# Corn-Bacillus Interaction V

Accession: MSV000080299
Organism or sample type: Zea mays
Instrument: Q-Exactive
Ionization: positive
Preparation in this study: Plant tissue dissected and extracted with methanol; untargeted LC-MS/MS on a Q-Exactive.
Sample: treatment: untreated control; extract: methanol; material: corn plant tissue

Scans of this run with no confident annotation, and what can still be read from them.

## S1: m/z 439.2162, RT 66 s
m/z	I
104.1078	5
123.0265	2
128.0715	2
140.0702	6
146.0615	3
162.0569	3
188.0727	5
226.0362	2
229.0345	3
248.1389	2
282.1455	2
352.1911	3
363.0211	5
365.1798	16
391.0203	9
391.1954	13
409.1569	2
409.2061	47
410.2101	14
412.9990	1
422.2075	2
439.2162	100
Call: Precursor loses CH2O to 409.2061. Small ions: 104.1078 C5H14NO+.

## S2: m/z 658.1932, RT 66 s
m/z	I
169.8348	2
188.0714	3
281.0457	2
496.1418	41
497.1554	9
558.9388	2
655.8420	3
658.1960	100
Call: Precursor loses C6H10O5 to 496.1418. Tentative formulas, best first: C35H32NO12+ (73% of fragment height).

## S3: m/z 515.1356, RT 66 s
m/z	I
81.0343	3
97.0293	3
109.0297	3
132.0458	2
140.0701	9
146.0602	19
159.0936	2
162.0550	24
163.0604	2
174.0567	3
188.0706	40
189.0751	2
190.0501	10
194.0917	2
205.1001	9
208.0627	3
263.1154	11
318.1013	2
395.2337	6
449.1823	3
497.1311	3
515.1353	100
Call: Small ions: 97.0293 C5H5O2+, 81.0343 C5H5O+.

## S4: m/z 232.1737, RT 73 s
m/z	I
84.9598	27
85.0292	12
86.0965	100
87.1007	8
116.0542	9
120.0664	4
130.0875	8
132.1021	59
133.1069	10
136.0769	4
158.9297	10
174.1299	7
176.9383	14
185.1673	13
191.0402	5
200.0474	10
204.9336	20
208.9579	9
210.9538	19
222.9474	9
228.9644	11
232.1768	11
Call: Ion C11H23N2O3+, likely [M+H]+ of C11H22N2O3; structure open. What was isolated is the M+1 isotope of that ion. Estimated probability 0.80.

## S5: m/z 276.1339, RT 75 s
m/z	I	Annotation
84.0445	11	C4H6NO+ loss of C10H12N2O2
85.0288	4
86.0972	4	C5H12N+ loss of C9H6N2O3
88.0401	7	C3H6NO2+ loss of C11H12N2O
120.0808	30	C8H10N+ loss of C6H8N2O3
130.0650	18	C9H8N+ loss of C5H10N2O3
132.0807	28	C9H10N+ loss of C5H8N2O3
144.0808	48	C10H10N+ loss of C4H8N2O3
145.0861	7
159.0918	100	C10H11N2+ loss of C4H7NO3
160.0952	13
166.0862	14	C9H12NO2+ loss of C5H6N2O
170.0600	22	C11H8NO+ loss of C3H10N2O2
171.0654	4
213.9246	4
231.1124	13	C13H15N2O2+ loss of CH3NO
235.1725	5
257.0627	4
259.1074	78	C14H15N2O3+ loss of NH3
260.1105	13
Call: Tentatively tryptophylalanine, CC(NC(=O)C(N)Cc1c[nH]c2ccccc12)C(=O)O or a related isomer (C14H17N3O3, [M+H]+). Class: Carboxylic acids and derivatives. Estimated probability 0.63.
Chance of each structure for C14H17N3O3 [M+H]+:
0.63 tryptophylalanine, CC(NC(=O)C(N)Cc1c[nH]c2ccccc12)C(=O)O
0.04 Alanyl-tryptophan, CC(N)C(=O)NC(Cc1c[nH]c2ccccc12)C(=O)O
0.33 other

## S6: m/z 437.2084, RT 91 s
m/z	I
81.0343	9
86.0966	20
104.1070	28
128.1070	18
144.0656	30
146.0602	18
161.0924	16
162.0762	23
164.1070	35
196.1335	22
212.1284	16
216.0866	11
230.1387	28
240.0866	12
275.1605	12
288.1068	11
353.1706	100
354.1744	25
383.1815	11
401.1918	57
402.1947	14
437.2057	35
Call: Small ions: 144.0656 C6H10NO3+, 104.1070 C5H14NO+, 86.0966 C5H12N+, 81.0343 C5H5O+. Commonly read as 104.1070 (choline), 86.0966 (leucine or isoleucine immonium), though other structures fit.

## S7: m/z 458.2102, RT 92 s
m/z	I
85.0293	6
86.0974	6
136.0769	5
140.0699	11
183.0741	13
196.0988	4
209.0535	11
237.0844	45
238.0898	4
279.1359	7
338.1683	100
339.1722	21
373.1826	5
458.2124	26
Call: Small ions: 86.0974 C5H12N+, 85.0293 C4H5O2+.

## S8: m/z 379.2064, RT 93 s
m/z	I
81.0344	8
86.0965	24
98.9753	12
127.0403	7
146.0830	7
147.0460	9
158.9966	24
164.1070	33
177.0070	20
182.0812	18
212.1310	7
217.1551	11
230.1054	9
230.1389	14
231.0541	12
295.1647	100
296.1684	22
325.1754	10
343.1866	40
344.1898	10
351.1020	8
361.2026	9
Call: Precursor loses 2 H2O to 343.1866, 3 H2O to 325.1754, C6H10O5 to 217.1551. Small ions: 86.0965 C5H12N+, 81.0344 C5H5O+. Commonly read as 86.0965 (leucine or isoleucine immonium), though other structures fit. Tentative formulas, best first: C16H31N2O8+ (71% of fragment height).

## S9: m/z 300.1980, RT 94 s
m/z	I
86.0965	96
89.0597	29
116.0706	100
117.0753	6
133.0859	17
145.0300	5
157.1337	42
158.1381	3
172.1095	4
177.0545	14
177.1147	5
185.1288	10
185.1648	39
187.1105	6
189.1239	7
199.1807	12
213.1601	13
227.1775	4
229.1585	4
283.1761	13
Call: Small ions: 116.0706 C5H10NO2+, 89.0597 C4H9O2+, 86.0965 C5H12N+. Commonly read as 89.0597 (polyethylene glycol unit), 86.0965 (leucine or isoleucine immonium), though other structures fit.

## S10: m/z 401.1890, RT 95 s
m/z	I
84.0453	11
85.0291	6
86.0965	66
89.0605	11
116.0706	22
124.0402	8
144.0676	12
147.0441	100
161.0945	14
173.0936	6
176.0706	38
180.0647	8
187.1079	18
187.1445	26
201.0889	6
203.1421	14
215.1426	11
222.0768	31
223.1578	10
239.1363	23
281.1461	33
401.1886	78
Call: Precursor loses C6H10O5 to 239.1363. Small ions: 124.0402 C6H6NO2+, 116.0706 C5H10NO2+, 89.0605 C4H9O2+, 86.0965 C5H12N+, 85.0291 C4H5O2+, 84.0453 C4H6NO+. Commonly read as 86.0965 (leucine or isoleucine immonium), though other structures fit.

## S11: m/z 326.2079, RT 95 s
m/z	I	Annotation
83.0861	4
85.0293	10	C4H5O2+
86.0966	82	C5H12N+
89.0605	4
98.0608	4	C5H8NO+
116.0707	92	C5H10NO2+
126.0556	4	C6H8NO2+
129.0912	24	C7H13O2+ loss of C9H15N3O2
133.0870	4
136.0765	3
147.0460	6
164.0758	7
183.1494	41	C10H19N2O+ loss of C6H9NO3
184.1543	4
185.1648	48	C10H21N2O+ loss of C6H7NO3
211.1443	48	C11H19N2O2+ loss of C5H9NO2
212.1502	4
213.1235	100	C10H17N2O3+ loss of C6H11NO
213.1629	20
214.1273	18
282.1840	3
326.2090	13	C16H28N3O4+ (precursor)
Call: Tentatively Ile-Pro-Pro, CCC(C)C(N)C(=O)N1CCCC1C(=O)N1CCCC1C(=O)O or a related isomer (C16H27N3O4, [M+H]+). Class: Polypeptides. Estimated probability 0.50.
Chance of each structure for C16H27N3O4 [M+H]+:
0.13 Ile-Pro-Pro, CCC(C)C(N)C(=O)N1CCCC1C(=O)N1CCCC1C(=O)O
0.11 Leu-Pro-Pro, CC(C)CC(N)C(=O)N1CCCC1C(=O)N1CCCC1C(=O)O
0.76 other

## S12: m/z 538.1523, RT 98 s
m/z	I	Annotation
85.0291	3	C4H5O2+
86.0973	2	C5H12N+
127.0390	2	C6H7O3+
136.0775	2
140.0699	3	C7H10NO2+
161.0979	2
177.0575	9	C13H7N+•
178.0588	3
181.0506	2	C9H9O4+
214.0502	4	C12H8NO3+
240.1429	2	C9H22NO6+
248.9158	2
265.1597	2	C19H21O+
282.7065	2
347.1021	9	C17H17NO7+•
358.0961	3
359.0973	2
376.1078	3	C11H22NO13+ loss of C11H7Na
377.1831	3
478.1388	6
538.1527	100	C22H29NNaO13+ (precursor)
Call: Best ion formula, uncertain: C22H29NNaO13+. This scan alone may not settle the call. Estimated probability 0.61.

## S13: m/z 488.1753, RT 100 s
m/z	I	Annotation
85.0285	8	C4H5O2+
86.0973	4	C5H12N+
97.0295	4	C5H5O2+
109.0287	10	C6H5O2+
127.0390	11	C6H7O3+
137.0613	5
145.0513	5
146.0604	7	C9H8NO+
152.0729	5
162.0550	100	C9H8NO2+
163.0608	10
174.0573	4
177.0572	4
181.0882	4
190.0499	40	C10H8NO3+
191.0562	6
192.0676	4
208.0603	32	C10H10NO4+
326.1538	4
334.0971	6	C9H20NO12+ loss of C12H10
Call: Ion C21H30NO12+, likely [M+H]+ of C21H29NO12; structure open. Estimated probability 0.82.

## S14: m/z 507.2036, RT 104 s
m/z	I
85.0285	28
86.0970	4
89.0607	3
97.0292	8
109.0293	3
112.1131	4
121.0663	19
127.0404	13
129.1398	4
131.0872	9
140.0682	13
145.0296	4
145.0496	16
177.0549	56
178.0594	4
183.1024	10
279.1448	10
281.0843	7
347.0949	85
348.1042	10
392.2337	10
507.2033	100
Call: Small ions: 97.0292 C5H5O2+, 85.0285 C4H5O2+.

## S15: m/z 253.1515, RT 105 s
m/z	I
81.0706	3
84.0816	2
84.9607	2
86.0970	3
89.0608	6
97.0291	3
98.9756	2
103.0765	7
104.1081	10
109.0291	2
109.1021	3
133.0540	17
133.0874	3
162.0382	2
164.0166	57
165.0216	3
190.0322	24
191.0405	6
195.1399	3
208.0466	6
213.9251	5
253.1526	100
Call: Best ion formula, uncertain: C11H22N2NaO3+. This ion alone may not settle the call.
